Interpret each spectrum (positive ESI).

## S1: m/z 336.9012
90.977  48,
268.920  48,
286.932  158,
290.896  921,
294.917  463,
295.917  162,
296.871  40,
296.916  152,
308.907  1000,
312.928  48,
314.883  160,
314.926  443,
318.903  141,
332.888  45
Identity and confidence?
Reads as inorganic or metal-containing ion. Eluted at 3.0 min.

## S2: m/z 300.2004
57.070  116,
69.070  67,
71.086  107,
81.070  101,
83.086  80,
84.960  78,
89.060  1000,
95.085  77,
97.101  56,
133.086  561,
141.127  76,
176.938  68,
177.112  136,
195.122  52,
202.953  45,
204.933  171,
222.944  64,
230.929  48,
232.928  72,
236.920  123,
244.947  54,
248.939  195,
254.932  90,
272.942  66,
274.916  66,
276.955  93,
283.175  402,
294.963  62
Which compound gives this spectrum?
Ion formula probably C12H30NO7+. Eluted at 3.0 min.
Ranked candidates for C12H26O7 [M+NH4]+: Hexaethylene glycol, OCCOCCOCCOCCOCCOCCO (30%); something else (70%)
Peak formulas, by exact mass: 57.070 C4H9+; 69.070 C5H9+; 71.086 C5H11+; 81.070 C6H9+; 83.086 C6H11+; 89.060 C4H9O2+; 95.085 C7H11+; 97.101 C7H13+; 133.086 C6H13O3+ loss of C6H17NO4; 141.127 C9H17O+ loss of C3H13NO6; 195.122 C8H19O5+ loss of C4H11NO2; 283.175 C12H27O7+ loss of NH3

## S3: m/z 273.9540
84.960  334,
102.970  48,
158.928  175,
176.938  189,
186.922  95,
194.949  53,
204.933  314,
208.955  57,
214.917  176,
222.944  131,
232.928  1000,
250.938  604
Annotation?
Reads as inorganic or metal-containing ion. Eluted at 3.0 min.

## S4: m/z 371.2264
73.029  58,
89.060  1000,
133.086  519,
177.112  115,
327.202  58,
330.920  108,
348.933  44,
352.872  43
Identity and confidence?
[M+H]+ of C16H34O9, probably Octaethylene glycol, OCCOCCOCCOCCOCCOCCOCCOCCO. Likely class: Organooxygen compounds. Eluted at 3.0 min.
Ranked candidates for C16H34O9 [M+H]+: Octaethylene glycol, OCCOCCOCCOCCOCCOCCOCCOCCO (89%); something else (11%)
Peak formulas, by exact mass: 73.029 C3H5O2+; 89.060 C4H9O2+; 133.086 C6H13O3+; 177.112 C8H17O4+ loss of C8H18O5; 327.202 C14H31O8+ loss of C2H4O

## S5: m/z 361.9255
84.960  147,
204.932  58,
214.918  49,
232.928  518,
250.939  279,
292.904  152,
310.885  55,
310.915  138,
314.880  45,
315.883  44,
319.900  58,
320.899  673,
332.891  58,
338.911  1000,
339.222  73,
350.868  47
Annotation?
Reads as inorganic or metal-containing ion. Eluted at 3.0 min.

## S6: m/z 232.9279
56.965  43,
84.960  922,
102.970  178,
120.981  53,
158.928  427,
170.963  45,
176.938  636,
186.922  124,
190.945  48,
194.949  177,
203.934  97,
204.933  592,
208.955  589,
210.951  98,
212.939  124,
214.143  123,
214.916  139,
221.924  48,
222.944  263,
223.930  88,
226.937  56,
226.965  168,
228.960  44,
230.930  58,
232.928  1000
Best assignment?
Reads as inorganic or metal-containing ion. Eluted at 3.0 min.

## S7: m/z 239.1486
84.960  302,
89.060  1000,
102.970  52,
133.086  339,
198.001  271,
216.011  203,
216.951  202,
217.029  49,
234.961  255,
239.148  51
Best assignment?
[M+H]+ of C10H22O6, probably pentaethylene glycol, OCCOCCOCCOCCOCCO. Likely class: Organooxygen compounds. Eluted at 3.0 min.
Ranked candidates for C10H22O6 [M+H]+: pentaethylene glycol, OCCOCCOCCOCCOCCO (86%); something else (14%)
Peak formulas, by exact mass: 89.060 C4H9O2+ loss of C6H14O4; 133.086 C6H13O3+ loss of C4H10O3; 239.148 C10H23O6+ precursor

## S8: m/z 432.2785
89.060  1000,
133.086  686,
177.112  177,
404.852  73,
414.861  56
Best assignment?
[M+NH4]+ of C18H38O10, probably Nonaethylene glycol, OCCOCCOCCOCCOCCOCCOCCOCCOCCO. Likely class: Organooxygen compounds. Eluted at 3.0 min.
Ranked candidates for C18H38O10 [M+NH4]+: Nonaethylene glycol, OCCOCCOCCOCCOCCOCCOCCOCCOCCO (86%); something else (14%)
Peak formulas, by exact mass: 89.060 C4H9O2+; 133.086 C6H13O3+; 177.112 C8H17O4+

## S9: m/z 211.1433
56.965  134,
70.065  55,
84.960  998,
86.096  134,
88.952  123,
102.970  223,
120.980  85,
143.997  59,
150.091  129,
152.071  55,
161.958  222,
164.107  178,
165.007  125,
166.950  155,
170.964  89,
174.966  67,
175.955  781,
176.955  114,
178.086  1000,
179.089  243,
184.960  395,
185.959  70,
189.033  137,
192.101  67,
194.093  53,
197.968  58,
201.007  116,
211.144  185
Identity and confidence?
Ion formula probably C11H19N2O2+. The call may need more than this one scan. Much of the strong signal is not assigned to this ion. Eluted at 3.1 min.

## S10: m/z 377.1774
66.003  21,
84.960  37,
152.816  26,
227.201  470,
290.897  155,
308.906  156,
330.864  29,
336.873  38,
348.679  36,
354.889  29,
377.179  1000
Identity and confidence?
Ion formula probably C15H30NaO9+. Another ion of the same compound would help confirm this. Eluted at 3.1 min.

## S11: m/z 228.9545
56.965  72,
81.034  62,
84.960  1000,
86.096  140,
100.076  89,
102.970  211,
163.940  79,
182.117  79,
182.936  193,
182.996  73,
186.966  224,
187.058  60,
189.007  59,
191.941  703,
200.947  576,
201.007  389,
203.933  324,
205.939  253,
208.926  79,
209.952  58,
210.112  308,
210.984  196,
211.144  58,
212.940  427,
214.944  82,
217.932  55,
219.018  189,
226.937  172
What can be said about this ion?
Reads as inorganic or metal-containing ion. Eluted at 3.1 min.

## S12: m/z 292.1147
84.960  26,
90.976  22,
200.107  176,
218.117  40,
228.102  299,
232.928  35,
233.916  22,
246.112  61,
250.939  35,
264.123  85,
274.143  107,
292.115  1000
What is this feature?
Ion formula probably C10H18N3O7+. May be an in-source fragment. Eluted at 3.1 min.

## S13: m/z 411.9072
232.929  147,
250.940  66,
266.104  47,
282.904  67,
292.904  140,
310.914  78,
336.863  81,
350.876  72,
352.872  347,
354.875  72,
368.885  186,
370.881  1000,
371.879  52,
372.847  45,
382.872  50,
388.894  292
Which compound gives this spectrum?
Reads as inorganic or metal-containing ion. Eluted at 3.1 min.

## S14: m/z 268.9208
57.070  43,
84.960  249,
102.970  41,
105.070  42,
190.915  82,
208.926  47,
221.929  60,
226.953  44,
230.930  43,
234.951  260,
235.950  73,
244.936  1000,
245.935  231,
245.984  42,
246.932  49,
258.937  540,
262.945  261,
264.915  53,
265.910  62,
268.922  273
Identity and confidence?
Reads as inorganic or metal-containing ion. Eluted at 3.1 min.

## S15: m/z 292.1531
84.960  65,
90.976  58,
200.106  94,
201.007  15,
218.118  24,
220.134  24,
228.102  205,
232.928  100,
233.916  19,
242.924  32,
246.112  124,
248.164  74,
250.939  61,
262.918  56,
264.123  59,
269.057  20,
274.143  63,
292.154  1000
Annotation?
Ion formula probably C14H23NNaO4+. Another ion of the same compound would help confirm this. Eluted at 3.1 min.

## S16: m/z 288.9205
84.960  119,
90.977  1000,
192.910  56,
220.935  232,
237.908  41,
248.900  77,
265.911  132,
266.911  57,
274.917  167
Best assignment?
Reads as inorganic or metal-containing ion. Eluted at 3.1 min.

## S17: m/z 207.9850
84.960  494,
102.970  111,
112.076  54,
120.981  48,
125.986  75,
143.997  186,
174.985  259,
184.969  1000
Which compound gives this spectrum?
Reads as inorganic or metal-containing ion. Eluted at 3.1 min.

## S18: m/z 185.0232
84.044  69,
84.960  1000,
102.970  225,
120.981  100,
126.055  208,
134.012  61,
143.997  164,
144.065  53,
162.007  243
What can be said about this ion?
Reads as calcium adduct ion (CaC5H9N2O3+). Eluted at 3.1 min.

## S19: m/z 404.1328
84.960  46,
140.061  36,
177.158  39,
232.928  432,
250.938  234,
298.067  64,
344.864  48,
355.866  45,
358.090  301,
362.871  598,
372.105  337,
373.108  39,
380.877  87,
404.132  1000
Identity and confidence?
Ion formula probably C18H23NNaO8+. Another ion of the same compound would help confirm this. Eluted at 3.1 min.

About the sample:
Mass spectrometer: Q Exactive
Study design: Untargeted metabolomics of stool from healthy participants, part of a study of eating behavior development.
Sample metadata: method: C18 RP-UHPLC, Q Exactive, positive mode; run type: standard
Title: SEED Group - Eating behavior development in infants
